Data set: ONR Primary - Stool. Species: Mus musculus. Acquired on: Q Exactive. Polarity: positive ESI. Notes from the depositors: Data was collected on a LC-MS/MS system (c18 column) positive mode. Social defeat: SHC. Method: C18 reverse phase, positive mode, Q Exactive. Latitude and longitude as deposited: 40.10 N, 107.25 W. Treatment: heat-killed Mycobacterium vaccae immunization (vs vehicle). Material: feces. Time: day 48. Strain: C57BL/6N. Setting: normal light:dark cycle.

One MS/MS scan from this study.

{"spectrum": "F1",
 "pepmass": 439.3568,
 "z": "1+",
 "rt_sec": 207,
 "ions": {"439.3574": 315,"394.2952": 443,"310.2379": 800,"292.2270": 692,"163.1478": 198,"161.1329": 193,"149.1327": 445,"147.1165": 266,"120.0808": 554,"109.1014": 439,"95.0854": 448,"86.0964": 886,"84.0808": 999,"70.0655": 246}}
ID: Small ions: 163.1478 C12H19+, 161.1329 C12H17+, 149.1327 C11H17+, 147.1165 C11H15+, 120.0808 C8H10N+, 109.1014 C8H13+, 95.0854 C7H11+, 86.0964 C5H12N+, 84.0808 C5H10N+, 70.0655 C4H8N+. Commonly read as 120.0808 (phenylalanine immonium), 86.0964 (leucine or isoleucine immonium), 84.0808 (lysine or pipecolate immonium), though other structures fit. No confident formula. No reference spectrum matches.
